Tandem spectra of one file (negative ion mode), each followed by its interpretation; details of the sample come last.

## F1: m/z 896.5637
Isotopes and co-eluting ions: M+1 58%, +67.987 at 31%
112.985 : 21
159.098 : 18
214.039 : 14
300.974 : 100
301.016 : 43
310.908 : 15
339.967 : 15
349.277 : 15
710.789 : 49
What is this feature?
Tentative composition C46H84NNaO12P-. Another ion of the same compound would help confirm this. (p = 0.74). tR 7.9 min. Energy setting: 40.
Peaks:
112.985 C2H2NaO4-
300.974 C10H6O9P-
339.967 C6H8NNaO12P-

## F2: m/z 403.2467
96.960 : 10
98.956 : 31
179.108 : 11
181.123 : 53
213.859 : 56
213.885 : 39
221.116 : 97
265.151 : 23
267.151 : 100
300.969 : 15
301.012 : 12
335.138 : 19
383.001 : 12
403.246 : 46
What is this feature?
Composition C22H36NaO5-; not identified further. Another ion of the same compound would help confirm this. Much of the strong signal is not assigned to this ion. The spectrum may be mixed. tR 7.9 min. Energy setting: 40.

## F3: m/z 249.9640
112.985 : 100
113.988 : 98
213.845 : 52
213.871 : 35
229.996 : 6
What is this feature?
Reads as inorganic or metal-containing ion. (p = 0.65) The spectrum may be mixed. tR 8.0 min. Energy setting: 40.

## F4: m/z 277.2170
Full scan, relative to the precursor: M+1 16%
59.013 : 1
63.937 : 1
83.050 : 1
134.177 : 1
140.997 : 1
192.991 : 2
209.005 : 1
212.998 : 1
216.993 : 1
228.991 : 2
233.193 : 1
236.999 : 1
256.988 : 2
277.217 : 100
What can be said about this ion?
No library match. No formula scored well. tR 8.0 min. Energy setting: 40.

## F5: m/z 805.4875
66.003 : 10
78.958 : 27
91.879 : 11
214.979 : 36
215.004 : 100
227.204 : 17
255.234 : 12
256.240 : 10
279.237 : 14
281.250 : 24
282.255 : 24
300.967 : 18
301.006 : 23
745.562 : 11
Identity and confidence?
Tentative composition C41H74O13P-. This scan alone may not settle the call. The spectrum may be mixed. tR 8.0 min. Energy setting: 40.

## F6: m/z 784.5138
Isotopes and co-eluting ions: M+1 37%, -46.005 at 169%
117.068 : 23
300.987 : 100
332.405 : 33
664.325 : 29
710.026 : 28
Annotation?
Tentative composition C42H75NO10P-. This scan alone may not settle the call. tR 8.0 min. Energy setting: 40.

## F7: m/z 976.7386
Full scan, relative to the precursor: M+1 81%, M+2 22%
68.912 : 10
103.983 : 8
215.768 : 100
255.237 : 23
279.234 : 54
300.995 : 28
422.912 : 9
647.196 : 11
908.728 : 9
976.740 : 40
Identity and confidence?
Tentative composition C57H103NO9P-. This scan alone may not settle the call. Much of the strong signal is not assigned to this ion. tR 8.0 min. Energy setting: 40.

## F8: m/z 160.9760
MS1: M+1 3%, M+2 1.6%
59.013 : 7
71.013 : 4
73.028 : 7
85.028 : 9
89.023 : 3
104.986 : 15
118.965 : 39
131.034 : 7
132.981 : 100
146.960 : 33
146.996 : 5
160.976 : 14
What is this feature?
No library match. No formula scored well. Losses from the precursor: CO to 132.981, C2H2O to 118.965. tR 8.1 min. Energy setting: 40.

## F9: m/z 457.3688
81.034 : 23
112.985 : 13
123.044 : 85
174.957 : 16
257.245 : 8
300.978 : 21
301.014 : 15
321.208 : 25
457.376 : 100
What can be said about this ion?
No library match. Tentative formulas, best first: C30H49O3-, score 0.37. The spectrum may be mixed. tR 8.1 min. Energy setting: 40.

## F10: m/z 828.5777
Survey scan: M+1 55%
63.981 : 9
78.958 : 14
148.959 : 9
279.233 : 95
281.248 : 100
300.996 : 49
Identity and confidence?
Composition C45H83NO10P-; not identified further. tR 8.1 min. Energy setting: 40.

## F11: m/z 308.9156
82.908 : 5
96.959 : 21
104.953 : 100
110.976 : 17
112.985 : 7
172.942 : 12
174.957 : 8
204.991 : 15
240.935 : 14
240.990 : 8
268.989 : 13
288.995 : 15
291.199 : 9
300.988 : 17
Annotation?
Reads as inorganic or metal-containing ion. (p = 0.80) The spectrum may be mixed. tR 8.1 min. Energy setting: 40.

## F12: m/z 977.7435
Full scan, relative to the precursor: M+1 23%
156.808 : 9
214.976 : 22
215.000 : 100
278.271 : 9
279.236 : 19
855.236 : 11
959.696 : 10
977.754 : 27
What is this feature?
Tentative composition C57H103NO9P-. What was isolated is the M+1 isotope of that ion. tR 8.2 min. Energy setting: 40.

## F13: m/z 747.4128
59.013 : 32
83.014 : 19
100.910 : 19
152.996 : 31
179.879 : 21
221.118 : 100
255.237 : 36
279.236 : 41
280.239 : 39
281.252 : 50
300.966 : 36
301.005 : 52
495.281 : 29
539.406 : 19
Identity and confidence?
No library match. No formula scored well. The spectrum may be mixed. tR 8.2 min. Energy setting: 40.

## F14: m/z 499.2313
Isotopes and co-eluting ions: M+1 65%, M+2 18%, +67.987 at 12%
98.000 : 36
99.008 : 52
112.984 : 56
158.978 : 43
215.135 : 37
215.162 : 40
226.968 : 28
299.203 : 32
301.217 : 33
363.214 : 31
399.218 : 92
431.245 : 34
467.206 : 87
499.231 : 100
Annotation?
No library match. No formula scored well. tR 8.2 min. Energy setting: 40.

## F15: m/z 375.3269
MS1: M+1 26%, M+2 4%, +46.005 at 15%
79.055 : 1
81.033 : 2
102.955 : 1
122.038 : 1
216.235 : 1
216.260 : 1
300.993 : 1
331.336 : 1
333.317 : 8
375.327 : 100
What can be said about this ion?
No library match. No formula scored well. Losses from the precursor: CO2 to 331.336. tR 8.2 min. Energy setting: 40.

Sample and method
Organism: Triticum aestivum
Mass spectrometer: Thermo Q Exactive HF-X Orbitrap
Study design: Two high-quality wheat cultivars with different processing quality were compared by untargeted metabolomics of mature grains. The design compares cultivar ZM7698 with ZM22 (the control), with six replicates each, in positive and negative ionisation modes.
Method: negative polarity, C18
Material: grain
Extract: 80% methanol
Strain: Zhoumai 22
This injection: cultivar: ZM22
Title: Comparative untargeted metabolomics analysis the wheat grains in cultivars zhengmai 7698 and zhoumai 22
